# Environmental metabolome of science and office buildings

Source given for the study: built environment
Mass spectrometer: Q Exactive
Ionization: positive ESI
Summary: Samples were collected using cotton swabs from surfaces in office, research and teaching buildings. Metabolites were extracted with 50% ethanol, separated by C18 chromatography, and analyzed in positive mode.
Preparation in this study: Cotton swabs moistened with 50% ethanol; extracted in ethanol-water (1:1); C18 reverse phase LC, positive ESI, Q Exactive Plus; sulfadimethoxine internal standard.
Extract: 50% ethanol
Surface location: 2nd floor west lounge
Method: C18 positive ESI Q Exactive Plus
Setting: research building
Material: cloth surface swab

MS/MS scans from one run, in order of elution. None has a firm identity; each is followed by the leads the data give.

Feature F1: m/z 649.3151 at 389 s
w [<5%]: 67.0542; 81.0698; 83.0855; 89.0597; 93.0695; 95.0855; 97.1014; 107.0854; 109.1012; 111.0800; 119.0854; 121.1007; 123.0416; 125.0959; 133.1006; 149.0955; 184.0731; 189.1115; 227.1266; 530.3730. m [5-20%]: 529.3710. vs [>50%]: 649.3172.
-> Fragments with one fitting formula: 149.0955 C10H13O+, 133.1006 C10H13+, 125.0959 C8H13O+, 121.1007 C9H13+, 119.0854 C9H11+, 111.0800 C7H11O+, 109.1012 C8H13+, 107.0854 C8H11+, 97.1014 C7H13+, 95.0855 C7H11+, 93.0695 C7H9+, 89.0597 C4H9O2+, 83.0855 C6H11+, 81.0698 C6H9+, 67.0542 C5H7+. No confident formula. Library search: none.

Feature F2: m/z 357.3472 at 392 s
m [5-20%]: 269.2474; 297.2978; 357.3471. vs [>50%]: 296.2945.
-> Best ion formula, uncertain: C21H45N2O2+.
Annotated peaks: 357.3471 precursor; 296.2945 C19H38NO+ (loss of C2H7NO); 269.2474 C17H33O2+ (loss of C4H12N2)
Possible structures for C21H44N2O2 [M+H]+ (probability): 3-(hexadecanoylamino)-N,N-dimethylpropan-1-amine oxide, CCCCCCCCCCCCCCCC(=O)NCCC[N+](C)(C)[O-], p=0.43; none of these, p=0.57

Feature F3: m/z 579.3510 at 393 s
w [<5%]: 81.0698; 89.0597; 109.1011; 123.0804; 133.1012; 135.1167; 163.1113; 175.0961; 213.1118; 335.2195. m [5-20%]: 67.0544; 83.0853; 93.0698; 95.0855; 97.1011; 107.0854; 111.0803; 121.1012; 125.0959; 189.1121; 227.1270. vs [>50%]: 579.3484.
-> Best ion formula, uncertain: C30H52NaO9+. This ion alone may not settle the call.
Annotated peaks: 579.3484 precursor; 335.2195 C18H32NaO4+; 227.1270 C12H19O4+; 213.1118 C11H17O4+; 189.1121 C9H17O4+; 175.0961 C8H15O4+; 163.1113 C11H15O+; 135.1167 C10H15+; 133.1012 C10H13+; 125.0959 C8H13O+; 123.0804 C8H11O+; 121.1012 C9H13+; 111.0803 C7H11O+; 109.1011 C8H13+; 107.0854 C8H11+; 97.1011 C7H13+; 95.0855 C7H11+; 93.0698 C7H9+; 89.0597 C4H9O2+; 83.0853 C6H11+; 81.0698 C6H9+; 67.0544 C5H7+
